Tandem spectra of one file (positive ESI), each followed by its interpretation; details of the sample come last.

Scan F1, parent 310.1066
84.9599  1%
89.0599  1%
210.0550  3% C13H8NO2+
210.0905  1%
238.0863  47% C15H12NO2+ (C3H4O2 lost)
239.0897  4%
258.9370  6%
265.9111  1%
268.9215  7%
278.1384  7%
282.0757  25% C16H12NO4+ (C2H4 lost)
283.0791  2%
286.9320  33%
287.9326  2%
304.9419  2%
310.1068  100% C18H16NO4+ (precursor)
Best ion formula, uncertain: C18H16NO4+. RT = 2.6 min

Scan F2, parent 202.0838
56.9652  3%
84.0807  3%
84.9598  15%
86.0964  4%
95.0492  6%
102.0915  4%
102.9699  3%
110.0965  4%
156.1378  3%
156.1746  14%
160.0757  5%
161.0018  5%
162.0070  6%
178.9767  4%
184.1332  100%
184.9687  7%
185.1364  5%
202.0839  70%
Composition C10H13NNaO2+; not identified further. This ion alone may not settle the call. Some main peaks are unassigned, so the spectrum may be mixed. RT = 2.7 min

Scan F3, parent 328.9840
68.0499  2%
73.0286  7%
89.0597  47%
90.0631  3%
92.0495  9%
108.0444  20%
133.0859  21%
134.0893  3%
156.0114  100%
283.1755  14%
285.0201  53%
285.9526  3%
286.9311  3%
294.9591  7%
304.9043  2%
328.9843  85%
Small ions: 108.0444 C6H6NO+, 92.0495 C6H6N+, 89.0597 C4H9O2+, 73.0286 C3H5O2+. Often a marker: 89.0597 (polyethylene glycol unit); isomers are possible. No formula scored well. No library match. RT = 2.8 min

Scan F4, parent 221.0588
90.9766  4%
107.0602  1%
108.0681  4%
169.0632  1%
174.9848  10%
185.0820  14% C10H9N4+ (HCl lost)
186.0899  42% C10H10N4+•
187.0934  2%
198.0008  4%
221.0589  100% C10H10ClN4+ (precursor)
Likely formula C10H9ClN4 ([M+H]+, ion C10H10ClN4+). This scan alone may not settle the call. RT = 2.8 min.
Chance of each structure for C10H9ClN4 [M+H]+: 4-N-(6-chloropyridazin-3-yl)benzene-1,4-diamine, Nc1ccc(Nc2ccc(Cl)nn2)cc1 (26%); 4-N-(5-chloropyrimidin-2-yl)benzene-1,4-diamine, Nc1ccc(Nc2ncc(Cl)cn2)cc1 (4%); Nc1ccc(Nc2nccc(Cl)n2)cc1 (in silico) (3%); something else (67%)

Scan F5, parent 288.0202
65.0388  2%
68.0498  5% C4H6N+
90.9766  5%
92.0494  18% C6H6N+
93.0526  2%
108.0443  44% C6H6NO+
109.0476  6%
110.0599  5% C6H8NO+
132.0136  4%
156.0113  100% C6H6NO2S+
157.0149  15%
158.0066  18%
288.0197  4% C10H11ClN3O3S+ (precursor)
Tentatively Cc1onc(NS(=O)(=O)c2ccc(N)cc2)c1Cl (C10H10ClN3O3S, [M+H]+). RT = 2.8 min.
Chance of each structure for C10H10ClN3O3S [M+H]+: Cc1onc(NS(=O)(=O)c2ccc(N)cc2)c1Cl (67%); something else (33%)

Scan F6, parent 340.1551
58.0656  100% C3H8N+
103.0390  18% C4H7O3+
195.0805  30% C14H11O+
204.9338  26%
209.0609  10%
221.0602  26% C15H9O2+
222.9440  11%
239.0705  31% C15H11O3+
276.9528  40%
277.0857  22% C18H13O3+ (C2H9NO lost)
294.1341  22%
302.8920  17%
304.9019  18%
312.8758  34%
314.8804  9%
316.8896  9%
322.1414  22%
340.1558  36% C20H22NO4+ (precursor)
Composition C20H22NO4+; not identified further. This scan alone may not settle the call. RT = 2.8 min

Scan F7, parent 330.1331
84.9598  3%
89.0599  4%
198.0915  46% C13H12NO+
204.9336  3%
232.9293  4%
240.1029  8% C15H14NO2+ (C3H6O3 lost)
266.0815  23% C16H12NO3+ (C2H8O2 lost)
288.9294  4%
293.8929  3%
295.9013  4%
298.1067  96% C17H16NO4+ (CH4O lost)
299.1096  4%
302.8951  17%
311.9003  3%
312.1231  14% C18H18NO4+ (H2O lost)
313.1289  16%
316.8926  4%
330.1331  100% C18H20NO5+ (precursor)
Likely formula C18H19NO5 ([M+H]+, ion C18H20NO5+). RT = 2.9 min

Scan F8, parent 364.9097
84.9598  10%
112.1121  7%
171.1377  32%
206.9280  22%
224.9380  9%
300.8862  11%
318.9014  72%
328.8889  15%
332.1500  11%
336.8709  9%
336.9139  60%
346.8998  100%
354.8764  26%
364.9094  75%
Likely inorganic or metal-containing ion. RT = 3.0 min

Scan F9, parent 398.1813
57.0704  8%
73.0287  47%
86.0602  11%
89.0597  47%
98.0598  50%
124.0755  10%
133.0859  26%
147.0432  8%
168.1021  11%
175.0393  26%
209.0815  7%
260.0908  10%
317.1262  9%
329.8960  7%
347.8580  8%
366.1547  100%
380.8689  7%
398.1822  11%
Mass differences fit CH4O to 366.1547. Formula candidates: C19H28NO8+ 0.65. Under C19H28NO8+: main product ions: 366.1547 C18H24NO7+, 209.0815 C11H13O4+, 175.0393 C10H7O3+, 168.1021 C9H14NO2+, 147.0432 C9H7O2+, 133.0859 C6H13O3+, 89.0597 C4H9O2+, 73.0287 C3H5O2+, 57.0704 C4H9+. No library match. RT = 3.1 min

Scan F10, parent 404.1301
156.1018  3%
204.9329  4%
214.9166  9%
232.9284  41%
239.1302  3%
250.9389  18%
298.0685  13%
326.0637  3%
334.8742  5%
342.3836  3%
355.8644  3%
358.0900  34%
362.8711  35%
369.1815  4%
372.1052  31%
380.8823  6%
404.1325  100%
Mass differences fit CH4O to 372.1052, C2H6O to 358.0900. No formula scored well. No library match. RT = 3.2 min

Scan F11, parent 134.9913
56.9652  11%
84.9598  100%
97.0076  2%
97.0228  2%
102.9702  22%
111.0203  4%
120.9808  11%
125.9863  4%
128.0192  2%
Likely inorganic or metal-containing ion. This scan alone may not settle the call. RT = 3.2 min

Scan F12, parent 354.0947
58.0656  12% C3H8N+
73.0287  2%
90.9765  2%
290.8972  3%
291.1013  2%
308.9037  3%
336.0838  49% C17H15NNaO5+ (H2O lost)
337.0881  3%
354.0951  100% C17H17NNaO6+ (precursor)
Likely formula C17H17NO6 ([M+Na]+, ion C17H17NNaO6+). RT = 3.3 min

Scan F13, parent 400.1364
73.0286  2% C3H5O2+
89.0596  3% C4H9O2+
133.0859  1% C6H13O3+
142.0862  4% C7H12NO2+
151.0366  1% C6H8NaO3+
162.0911  3% C10H12NO+
164.1069  11% C10H14NO+
170.0812  5% C8H12NO3+
192.0628  9% C8H11NNaO3+
194.1174  13% C11H16NO2+
207.0262  20% C8H8NaO5+
222.1121  6% C12H16NO3+
251.0912  4% C13H15O5+
340.1154  2% C17H19NNaO5+ (C2H4O2 lost)
350.1595  3%
354.0951  9% C17H17NNaO6+ (C2H6O lost)
382.1857  3%
400.1365  100% C19H23NNaO7+ (precursor)
Best ion formula, uncertain: C19H23NNaO7+. This ion alone may not settle the call. RT = 3.3 min

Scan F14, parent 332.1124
84.9599  15%
135.0028  100%
149.0597  75% C9H9O2+
150.0638  10%
162.0915  12% C10H12NO+
194.1174  38%
201.1148  33% C13H15NO+•
228.1005  14%
232.9297  10%
272.0916  36% C15H14NO4+ (C2H4O2 lost)
290.1031  37% C15H16NO5+ (C2H2O lost)
290.8978  35%
300.0860  87% C16H14NO5+ (CH4O lost)
308.9056  18%
318.0969  97% C16H16NO6+ (CH2 lost)
318.8815  10%
321.3861  10%
332.1119  68% C17H18NO6+ (precursor)
Best ion formula, uncertain: C17H18NO6+. RT = 3.3 min

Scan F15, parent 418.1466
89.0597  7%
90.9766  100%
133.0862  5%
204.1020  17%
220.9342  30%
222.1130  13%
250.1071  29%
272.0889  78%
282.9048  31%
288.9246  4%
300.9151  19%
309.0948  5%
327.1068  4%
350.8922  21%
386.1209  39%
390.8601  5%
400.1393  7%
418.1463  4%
Composition C19H25NNaO8+; not identified further. This ion alone may not settle the call. Some main peaks are unassigned, so the spectrum may be mixed. RT = 3.3 min

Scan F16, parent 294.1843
58.0655  34% C3H8N+ dimethyliminium
84.0808  15% C5H10N+
115.0543  3%
117.0697  3%
153.0696  3%
191.0853  14% C15H11+
205.1010  10% C16H13+ (C4H11NO lost)
215.0853  5%
216.0933  24% C17H12+•
229.1010  3%
231.1167  37% C18H15+ (C2H9NO lost)
232.1199  4%
233.1320  3%
248.9400  5%
257.9673  6%
276.1741  100% C20H22N+ (H2O lost)
277.1775  11%
294.1844  23% C20H24NO+ (precursor)
[M+H]+ of C20H23NO, probably E-10-Hydroxyamitriptyline, CN(C)CCC=C1c2ccccc2CC(O)c2ccccc21. RT = 3.4 min.
Chance of each structure for C20H23NO [M+H]+: E-10-Hydroxyamitriptyline, CN(C)CCC=C1c2ccccc2CC(O)c2ccccc21 (73%); CN(C)CCCC1(O)c2ccccc2C=Cc2ccccc21 (5%); something else (22%)

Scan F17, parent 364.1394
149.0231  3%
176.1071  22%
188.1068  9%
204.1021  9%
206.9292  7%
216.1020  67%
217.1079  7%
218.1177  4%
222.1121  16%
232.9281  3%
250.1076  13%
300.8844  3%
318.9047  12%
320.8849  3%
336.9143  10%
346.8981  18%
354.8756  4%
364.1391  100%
Mass differences fit C6H8O6 to 188.1068. Formula candidates: C18H22NO7+ 0.53. Under C18H22NO7+: main product ions: 250.1076 C13H16NO4+, 222.1121 C12H16NO3+, 218.1177 C13H16NO2+, 216.1020 C13H14NO2+, 204.1021 C12H14NO2+, 188.1068 C12H14NO+, 176.1071 C11H14NO+, 149.0231 C8H5O3+. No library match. RT = 3.5 min

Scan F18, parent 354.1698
58.0656  25% C3H8N+
73.0288  16% C3H5O2+
89.0596  21%
90.9764  11%
133.0859  14%
193.0646  4% C14H9O+
231.0799  15%
232.0878  3%
233.0594  12%
259.0747  33% C18H11O2+ (C3H13NO2 lost)
277.0851  12% C18H13O3+ (C3H11NO lost)
290.8960  21%
293.8868  3%
308.9046  14%
316.8982  3%
322.1442  10% C20H20NO3+ (CH4O lost)
336.1591  9% C21H22NO3+ (H2O lost)
354.1697  100% C21H24NO4+ (precursor)
Best ion formula, uncertain: C21H24NO4+. RT = 3.6 min

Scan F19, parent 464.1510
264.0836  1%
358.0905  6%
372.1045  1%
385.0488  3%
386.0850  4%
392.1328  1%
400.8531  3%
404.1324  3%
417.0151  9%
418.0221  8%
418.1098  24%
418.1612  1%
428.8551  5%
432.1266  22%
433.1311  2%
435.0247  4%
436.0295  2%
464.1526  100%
Mass differences fit CH4O to 432.1266, C2H6O to 418.1098. No formula scored well. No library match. RT = 3.6 min

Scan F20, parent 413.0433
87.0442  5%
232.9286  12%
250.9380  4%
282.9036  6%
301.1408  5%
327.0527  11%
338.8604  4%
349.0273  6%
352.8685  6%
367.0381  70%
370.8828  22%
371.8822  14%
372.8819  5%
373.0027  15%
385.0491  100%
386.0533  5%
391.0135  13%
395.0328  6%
Mass differences fit CO to 385.0491, CH2O2 to 367.0381. Small ions: 87.0442 C4H7O2+. No formula scored well. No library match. RT = 3.6 min

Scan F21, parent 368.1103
350.1000  50% C18H17NNaO5+ (H2O lost)
351.1033  6%
368.1106  100% C18H19NNaO6+ (precursor)
Likely formula C18H19NO6 ([M+Na]+, ion C18H19NNaO6+). This ion alone may not settle the call. RT = 3.6 min

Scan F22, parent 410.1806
178.0862  47% C10H12NO2+
204.1018  39% C12H14NO2+
228.1016  25% C14H14NO2+
237.1359  18% C13H19NO3+•
256.0964  27%
272.0914  16%
300.0862  45%
304.1176  24% C16H18NO5+
306.1322  13% C16H20NO5+
318.0973  10%
318.1339  18% C17H20NO5+ (C3H8O3 lost)
332.1128  26% C17H18NO6+ (C3H10O2 lost)
336.8654  11%
346.1286  25% C18H20NO6+ (C2H8O2 lost)
350.1597  100% C18H24NO6+ (C2H4O2 lost)
351.1621  10%
378.1548  35% C19H24NO7+ (CH4O lost)
382.1861  51% C19H28NO7+ (CO lost)
Likely formula C20H27NO8 ([M+H]+, ion C20H28NO8+). RT = 3.7 min

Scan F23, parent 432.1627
89.0597  38% C4H9O2+
133.0858  20% C6H13O3+
160.1121  7% C11H14N+
188.1071  14% C12H14NO+
204.1020  41% C12H14NO2+
218.1177  10% C13H16NO2+
222.1127  25% C12H16NO3+
236.1280  17% C13H18NO3+
249.0364  6% C10H10NaO6+
258.1100  6% C13H17NNaO3+
309.0964  9% C15H17O7+
323.1133  6% C16H19O7+
332.1487  7% C18H22NO5+
338.1363  6% C18H21NNaO4+ (C2H6O4 lost)
354.1307  7% C18H21NNaO5+ (C2H6O3 lost)
400.1368  100% C19H23NNaO7+ (CH4O lost)
401.1400  11%
432.1627  17% C20H27NNaO8+ (precursor)
Likely formula C20H27NO8 ([M+Na]+, ion C20H27NNaO8+). This ion alone may not settle the call. RT = 3.7 min

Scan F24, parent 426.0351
90.9764  15%
108.0441  20% C6H6NO+
116.0272  4% C3H6N3S+
156.0114  79% C6H6NO2S+
156.0803  5% C11H10N+
171.1376  20%
189.9527  4%
214.9175  24%
223.9482  4%
225.0075  4% C7H5N4O3S+
232.9278  100%
250.9392  48%
275.2110  4%
329.0260  35% C10H11N5O4S2+•
362.8871  18%
372.8801  6%
380.8970  7%
426.0329  6% C15H16N5O4S3+ (precursor)
Best ion formula, uncertain: C15H16N5O4S3+. RT = 3.7 min

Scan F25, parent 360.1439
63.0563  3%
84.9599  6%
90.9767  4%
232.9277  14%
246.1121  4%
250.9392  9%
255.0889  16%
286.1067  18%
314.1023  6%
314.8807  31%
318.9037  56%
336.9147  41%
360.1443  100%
Composition C19H22NO6+; not identified further. This ion alone may not settle the call. Some main peaks are unassigned, so the spectrum may be mixed. RT = 3.8 min

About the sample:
Mass spectrometer: Q Exactive
Study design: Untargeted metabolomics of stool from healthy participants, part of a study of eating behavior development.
Sample: method: C18 RP-UHPLC, Q Exactive, positive mode; run type: standard
Title: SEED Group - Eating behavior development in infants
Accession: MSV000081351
